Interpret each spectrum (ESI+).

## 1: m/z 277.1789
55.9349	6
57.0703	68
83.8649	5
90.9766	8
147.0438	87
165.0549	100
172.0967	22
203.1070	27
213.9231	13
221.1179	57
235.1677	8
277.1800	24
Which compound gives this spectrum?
Likely 3,5-Di-tert-butyl-4-hydroxycinnamic acid, (E)-, CC(C)(C)c1cc(C=CC(=O)O)cc(C(C)(C)C)c1O (C17H24O3, [M+H]+). Class: Cinnamic acids and derivatives. It comes off at 355 s.
Possible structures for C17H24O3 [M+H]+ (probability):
3,5-Di-tert-butyl-4-hydroxycinnamic acid, (E)-, CC(C)(C)c1cc(C=CC(=O)O)cc(C(C)(C)C)c1O (0.70)
6,8-ditert-butyl-2-hydroxy-2,3-dihydrochromen-4-one, CC(C)(C)c1cc2c(c(C(C)(C)C)c1)OC(O)CC2=O (0.04)
not listed (0.26)
Annotated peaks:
57.0703 C4H9+ from *C(C)(C)C
147.0438 C9H7O2+ coumaroyl acylium
165.0549 C9H9O3+
203.1070 C13H15O2+ (loss of C4H10O)
221.1179 C13H17O3+ from *c1cc(C=CC(=O)O)cc(C(C)(C)C)c1O
277.1800 C17H25O3+ precursor

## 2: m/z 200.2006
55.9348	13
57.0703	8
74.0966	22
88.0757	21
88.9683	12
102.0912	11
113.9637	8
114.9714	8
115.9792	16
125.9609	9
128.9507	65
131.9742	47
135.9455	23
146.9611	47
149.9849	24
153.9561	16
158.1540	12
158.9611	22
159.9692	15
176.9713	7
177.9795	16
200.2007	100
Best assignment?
Composition C12H26NO+; not identified further. A better scan would help confirm this. Much of the strong signal is not assigned to this ion. It comes off at 356 s.

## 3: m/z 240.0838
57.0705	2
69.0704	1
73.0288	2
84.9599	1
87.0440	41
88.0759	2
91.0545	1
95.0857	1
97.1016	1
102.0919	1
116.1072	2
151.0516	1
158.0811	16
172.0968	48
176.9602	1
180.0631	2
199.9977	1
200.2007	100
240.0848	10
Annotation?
Ion formula probably C9H15NNaO5+. This ion alone may not settle the call. It comes off at 358 s.
Annotated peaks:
87.0440 C4H7O2+
158.0811 C7H12NO3+ (loss of C2H3NaO2)
172.0968 C8H14NO3+ (loss of CHNaO2)
240.0848 C9H15NNaO5+ precursor

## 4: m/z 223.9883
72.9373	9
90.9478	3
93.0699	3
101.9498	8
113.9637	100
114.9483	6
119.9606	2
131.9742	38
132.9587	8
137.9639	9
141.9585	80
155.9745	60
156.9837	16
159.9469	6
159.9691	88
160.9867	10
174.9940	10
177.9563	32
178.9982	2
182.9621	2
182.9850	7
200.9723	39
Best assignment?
Likely inorganic or metal-containing ion. It comes off at 354 s.

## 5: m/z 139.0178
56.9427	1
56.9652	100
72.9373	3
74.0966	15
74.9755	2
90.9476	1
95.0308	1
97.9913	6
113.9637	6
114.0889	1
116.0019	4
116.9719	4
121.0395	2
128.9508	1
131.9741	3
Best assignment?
Likely inorganic or metal-containing ion. It comes off at 353 s.

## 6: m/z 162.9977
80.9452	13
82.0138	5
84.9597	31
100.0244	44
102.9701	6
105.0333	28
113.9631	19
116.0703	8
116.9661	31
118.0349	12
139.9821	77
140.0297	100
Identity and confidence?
Likely inorganic or metal-containing ion. A better scan would help confirm this. It comes off at 352 s.

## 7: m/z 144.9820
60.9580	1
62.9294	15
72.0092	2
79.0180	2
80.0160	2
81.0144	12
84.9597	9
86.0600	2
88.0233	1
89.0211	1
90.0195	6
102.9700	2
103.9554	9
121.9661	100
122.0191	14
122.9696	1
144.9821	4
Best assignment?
Likely inorganic or metal-containing ion. A better scan would help confirm this. It comes off at 357 s.

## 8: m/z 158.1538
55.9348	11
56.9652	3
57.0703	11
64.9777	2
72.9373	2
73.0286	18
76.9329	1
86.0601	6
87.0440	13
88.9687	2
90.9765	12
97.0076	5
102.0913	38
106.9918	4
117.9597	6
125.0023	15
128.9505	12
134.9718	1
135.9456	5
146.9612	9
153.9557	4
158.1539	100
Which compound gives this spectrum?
C9H20NO+; most likely C9H19NO as [M+H]+. No structure assigned. It comes off at 353 s.

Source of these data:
MS platform: Q Exactive
Run type: blank
Study: SEED - Fpr1
MassIVE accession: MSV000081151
